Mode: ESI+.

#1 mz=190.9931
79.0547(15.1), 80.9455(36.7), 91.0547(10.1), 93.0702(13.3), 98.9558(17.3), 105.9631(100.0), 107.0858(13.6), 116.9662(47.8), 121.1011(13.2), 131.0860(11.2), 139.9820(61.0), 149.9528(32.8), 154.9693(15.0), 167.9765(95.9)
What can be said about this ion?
Reads as inorganic or metal-containing ion. tR 103 s.

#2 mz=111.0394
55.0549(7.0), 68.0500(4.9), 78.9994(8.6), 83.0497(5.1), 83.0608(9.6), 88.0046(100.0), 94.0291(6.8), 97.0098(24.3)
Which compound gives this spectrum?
No formula scored well. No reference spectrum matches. tR 107 s.

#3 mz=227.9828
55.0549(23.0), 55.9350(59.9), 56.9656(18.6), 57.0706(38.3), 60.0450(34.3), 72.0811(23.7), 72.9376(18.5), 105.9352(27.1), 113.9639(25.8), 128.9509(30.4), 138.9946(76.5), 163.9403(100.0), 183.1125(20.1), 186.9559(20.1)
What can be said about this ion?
No formula scored well. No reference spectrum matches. tR 108 s.

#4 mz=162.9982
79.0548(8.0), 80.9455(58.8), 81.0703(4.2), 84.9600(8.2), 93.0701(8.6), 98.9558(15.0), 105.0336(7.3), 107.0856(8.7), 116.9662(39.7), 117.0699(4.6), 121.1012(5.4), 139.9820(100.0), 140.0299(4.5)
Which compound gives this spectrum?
Reads as inorganic or metal-containing ion. This scan alone may not settle the call. tR 109 s.

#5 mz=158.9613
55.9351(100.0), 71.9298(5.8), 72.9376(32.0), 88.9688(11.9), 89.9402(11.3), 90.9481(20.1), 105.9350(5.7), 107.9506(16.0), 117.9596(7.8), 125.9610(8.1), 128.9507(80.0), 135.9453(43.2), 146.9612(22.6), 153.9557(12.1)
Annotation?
Reads as inorganic or metal-containing ion. tR 111 s.

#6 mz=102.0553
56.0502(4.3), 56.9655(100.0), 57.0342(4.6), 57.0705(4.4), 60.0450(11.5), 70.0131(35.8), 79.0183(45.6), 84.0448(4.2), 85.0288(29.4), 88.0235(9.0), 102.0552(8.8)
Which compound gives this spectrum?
Ion formula probably C4H8NO2+. Some main peaks are unassigned, so the spectrum may be mixed. tR 113 s.

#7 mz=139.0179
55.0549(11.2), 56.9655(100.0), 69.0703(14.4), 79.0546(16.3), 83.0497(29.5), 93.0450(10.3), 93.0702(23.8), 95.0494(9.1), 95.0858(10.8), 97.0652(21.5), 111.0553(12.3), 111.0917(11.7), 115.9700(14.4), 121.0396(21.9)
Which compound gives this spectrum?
No formula scored well. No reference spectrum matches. tR 116 s.

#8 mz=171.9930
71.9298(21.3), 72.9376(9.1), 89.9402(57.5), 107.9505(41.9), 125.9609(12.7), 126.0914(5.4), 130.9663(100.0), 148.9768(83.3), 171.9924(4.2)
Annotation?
Reads as inorganic or metal-containing ion. tR 118 s.

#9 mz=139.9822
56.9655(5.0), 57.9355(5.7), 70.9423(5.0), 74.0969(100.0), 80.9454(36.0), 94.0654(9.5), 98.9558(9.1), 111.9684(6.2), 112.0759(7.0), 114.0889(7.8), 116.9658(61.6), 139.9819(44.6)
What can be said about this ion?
Reads as inorganic or metal-containing ion. tR 118 s.

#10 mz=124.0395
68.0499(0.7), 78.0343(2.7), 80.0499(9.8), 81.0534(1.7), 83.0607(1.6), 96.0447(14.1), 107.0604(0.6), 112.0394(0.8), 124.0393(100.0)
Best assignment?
Likely nicotinic acid, O=C(O)c1cccnc1 or a close isomer (C6H5NO2, [M+H]+). Class: Pyridines and derivatives. tR 120 s.
Annotated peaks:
  68.0499 C4H6N+ (C2O2 lost)
  78.0343 C5H4N+ (CH2O2 lost)
  80.0499 C5H6N+ (CO2 lost)
  96.0447 C5H6NO+ (CO lost)
  124.0393 C6H6NO2+ (precursor)
Chance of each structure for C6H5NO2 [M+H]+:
  nicotinic acid, O=C(O)c1cccnc1, p=0.37
  Isonicotinic acid, O=C(O)c1ccncc1, p=0.07
  1,4-dihydrofuro[3,4-b]pyrrol-6-one, O=C1OCc2cc[nH]c21, p=0.03
  not listed, p=0.53

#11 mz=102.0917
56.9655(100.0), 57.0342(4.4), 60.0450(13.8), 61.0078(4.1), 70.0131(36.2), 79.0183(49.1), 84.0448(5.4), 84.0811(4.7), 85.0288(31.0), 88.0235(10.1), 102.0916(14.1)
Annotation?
Precursor loses C3H6 to 60.0450. No formula scored well. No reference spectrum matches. tR 120 s.

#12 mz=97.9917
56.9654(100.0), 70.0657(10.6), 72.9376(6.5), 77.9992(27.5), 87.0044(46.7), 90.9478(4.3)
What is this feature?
Probably not a sample metabolite as such: magnesium adduct ion, MgC2H4NS+. tR 121 s.

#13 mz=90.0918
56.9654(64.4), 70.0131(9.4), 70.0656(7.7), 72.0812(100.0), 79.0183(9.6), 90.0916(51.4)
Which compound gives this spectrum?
Precursor loses H2O to 72.0812. By mass alone: 72.0812 C4H10N+. No formula scored well. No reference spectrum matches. tR 123 s.

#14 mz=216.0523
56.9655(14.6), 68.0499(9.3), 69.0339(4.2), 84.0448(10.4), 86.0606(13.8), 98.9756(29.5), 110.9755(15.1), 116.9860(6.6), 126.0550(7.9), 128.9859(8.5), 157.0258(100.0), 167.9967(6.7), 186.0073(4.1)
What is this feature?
By mass alone: 126.0550 C6H8NO2+, 84.0448 C4H6NO+, 68.0499 C4H6N+. No formula scored well. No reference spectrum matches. tR 126 s.

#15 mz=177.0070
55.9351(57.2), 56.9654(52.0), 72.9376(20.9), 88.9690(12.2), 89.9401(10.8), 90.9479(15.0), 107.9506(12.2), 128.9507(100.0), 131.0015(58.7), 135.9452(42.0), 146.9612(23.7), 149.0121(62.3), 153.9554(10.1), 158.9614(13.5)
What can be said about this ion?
Reads as inorganic or metal-containing ion. tR 127 s.

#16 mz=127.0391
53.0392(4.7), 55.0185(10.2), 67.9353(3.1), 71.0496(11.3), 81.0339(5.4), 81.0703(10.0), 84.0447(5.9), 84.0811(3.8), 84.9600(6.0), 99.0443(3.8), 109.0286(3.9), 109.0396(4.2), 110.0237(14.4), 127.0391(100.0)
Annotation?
Precursor loses H2O to 109.0286, CO to 99.0443, CH2O2 to 81.0339, C2H2O3 to 53.0392. By mass alone: 109.0286 C6H5O2+, 99.0443 C5H7O2+, 81.0339 C5H5O+, 71.0496 C4H7O+. No formula scored well. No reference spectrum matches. tR 128 s.

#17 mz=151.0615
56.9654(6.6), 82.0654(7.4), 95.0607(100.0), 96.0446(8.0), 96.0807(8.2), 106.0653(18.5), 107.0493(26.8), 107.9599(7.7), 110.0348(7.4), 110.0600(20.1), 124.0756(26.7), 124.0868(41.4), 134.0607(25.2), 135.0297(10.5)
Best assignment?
Ion formula probably C6H7N4O+. tR 129 s.

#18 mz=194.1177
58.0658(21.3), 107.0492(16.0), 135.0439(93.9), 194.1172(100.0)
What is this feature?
Tentatively (4-carboxyphenyl)methyl-trimethylazanium, C[N+](C)(C)Cc1ccc(C(=O)O)cc1 (C11H16NO2, [M]+). tR 130 s.
Annotated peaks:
  58.0658 C3H8N+ (C8H8O2 lost)
  107.0492 C7H7O+ (C4H9NO lost)
  135.0439 C8H7O2+ (C3H9N lost)
  194.1172 C11H16NO2+ (precursor)
Chance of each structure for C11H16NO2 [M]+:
  (4-carboxyphenyl)methyl-trimethylazanium, C[N+](C)(C)Cc1ccc(C(=O)O)cc1, p=0.58
  (3-carboxyphenyl)methyl-trimethylazanium, C[N+](C)(C)Cc1cccc(C(=O)O)c1, p=0.06
  not listed, p=0.36

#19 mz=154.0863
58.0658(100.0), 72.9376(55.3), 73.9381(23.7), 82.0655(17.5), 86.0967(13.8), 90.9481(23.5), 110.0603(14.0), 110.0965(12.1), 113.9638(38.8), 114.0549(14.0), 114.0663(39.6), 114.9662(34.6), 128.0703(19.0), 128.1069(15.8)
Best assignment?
Ion formula probably C8H12NO2+. This spectrum alone may not be enough to confirm it. tR 132 s.

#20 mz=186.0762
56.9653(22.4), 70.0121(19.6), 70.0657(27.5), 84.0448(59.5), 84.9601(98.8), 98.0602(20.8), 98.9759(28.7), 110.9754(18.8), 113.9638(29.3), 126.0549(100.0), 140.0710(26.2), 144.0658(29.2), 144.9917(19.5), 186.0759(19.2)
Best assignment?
Ion formula C8H12NO4+; adduct and structure open. tR 134 s.

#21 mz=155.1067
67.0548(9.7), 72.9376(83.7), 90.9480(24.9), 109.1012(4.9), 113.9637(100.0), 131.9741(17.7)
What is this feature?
Likely formula C9H14O2 ([M+H]+, ion C9H15O2+). Some main peaks are unassigned, so the spectrum may be mixed. tR 135 s.

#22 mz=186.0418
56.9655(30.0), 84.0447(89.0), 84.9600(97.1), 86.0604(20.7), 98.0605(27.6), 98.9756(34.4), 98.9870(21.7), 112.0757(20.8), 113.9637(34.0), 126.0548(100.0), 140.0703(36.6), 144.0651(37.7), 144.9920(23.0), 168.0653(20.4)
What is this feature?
By mass alone: 98.0605 C5H8NO+, 84.0447 C4H6NO+. No formula scored well. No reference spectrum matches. tR 135 s.

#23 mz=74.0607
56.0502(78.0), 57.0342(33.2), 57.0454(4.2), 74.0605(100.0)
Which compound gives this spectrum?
Ion formula probably C3H8NO+. tR 136 s.
Annotated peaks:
  56.0502 C3H6N+ (H2O lost)
  57.0342 C3H5O+ (NH3 lost)
  74.0605 C3H8NO+ (precursor)
Chance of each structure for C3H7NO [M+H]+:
  2-aminoprop-2-en-1-ol, C=C(N)CO, p=0.15
  N-Methylacetamide, CNC(C)=O, p=0.11
  Propanamide, CCC(N)=O, p=0.09
  3-aminoprop-2-en-1-ol, NC=CCO, p=0.08
  Aminoacetone, CC(=O)CN, p=0.07
  not listed, p=0.50

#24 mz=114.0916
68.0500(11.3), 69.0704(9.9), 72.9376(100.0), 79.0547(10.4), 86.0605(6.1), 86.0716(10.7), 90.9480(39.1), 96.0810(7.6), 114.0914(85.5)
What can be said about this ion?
Likely formula C6H11NO ([M+H]+, ion C6H12NO+). tR 136 s.

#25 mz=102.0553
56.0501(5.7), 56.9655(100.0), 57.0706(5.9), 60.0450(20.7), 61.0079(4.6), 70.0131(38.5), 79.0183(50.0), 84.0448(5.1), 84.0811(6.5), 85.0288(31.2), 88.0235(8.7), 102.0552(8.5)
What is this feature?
Ion formula probably C4H8NO2+. Some main peaks are unassigned, so the spectrum may be mixed. tR 136 s.

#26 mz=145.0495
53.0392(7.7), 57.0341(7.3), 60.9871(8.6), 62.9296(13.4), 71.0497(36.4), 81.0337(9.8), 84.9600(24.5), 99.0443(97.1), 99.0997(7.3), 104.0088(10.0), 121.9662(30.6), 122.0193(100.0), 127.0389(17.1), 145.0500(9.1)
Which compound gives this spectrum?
Ion formula C6H9O4+; adduct and structure open. Some main peaks are unassigned, so the spectrum may be mixed. tR 137 s.

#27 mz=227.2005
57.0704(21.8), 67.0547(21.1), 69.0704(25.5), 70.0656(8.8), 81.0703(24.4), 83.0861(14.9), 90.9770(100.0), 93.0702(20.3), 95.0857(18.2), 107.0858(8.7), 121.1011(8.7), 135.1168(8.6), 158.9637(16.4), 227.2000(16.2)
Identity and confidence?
Ion formula C14H27O2+; adduct and structure open. tR 138 s.
Annotated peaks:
  57.0704 C4H9+ (C10H18O2 lost)
  67.0547 C5H7+ (C9H20O2 lost)
  69.0704 C5H9+ (C9H18O2 lost)
  81.0703 C6H9+ (C8H18O2 lost)
  83.0861 C6H11+ (C8H16O2 lost)
  93.0702 C7H9+ (C7H18O2 lost)
  95.0857 C7H11+ (C7H16O2 lost)
  107.0858 C8H11+ (C6H16O2 lost)
  121.1011 C9H13+ (C5H14O2 lost)
  227.2000 C14H27O2+ (precursor)

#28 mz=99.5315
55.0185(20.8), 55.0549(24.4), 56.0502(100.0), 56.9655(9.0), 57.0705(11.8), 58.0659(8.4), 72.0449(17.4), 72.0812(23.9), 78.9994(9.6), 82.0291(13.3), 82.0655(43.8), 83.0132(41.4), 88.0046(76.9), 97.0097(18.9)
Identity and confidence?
No formula scored well. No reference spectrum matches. tR 140 s.

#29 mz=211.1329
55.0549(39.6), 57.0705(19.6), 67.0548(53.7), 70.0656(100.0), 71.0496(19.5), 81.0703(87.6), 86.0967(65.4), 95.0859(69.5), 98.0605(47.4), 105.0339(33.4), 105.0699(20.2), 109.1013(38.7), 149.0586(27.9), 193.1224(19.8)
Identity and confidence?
Precursor loses H2O to 193.1224. By mass alone: 109.1013 C8H13+, 105.0699 C8H9+, 95.0859 C7H11+, 86.0967 C5H12N+, 81.0703 C6H9+, 71.0496 C4H7O+. No formula scored well. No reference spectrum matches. tR 141 s.

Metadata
MS platform: Q Exactive Plus
Run type: blank
Project: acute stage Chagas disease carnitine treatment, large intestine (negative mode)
Keywords: Chagas disease, acute stage, Trypanosoma cruzi, carnitine, benznidazole
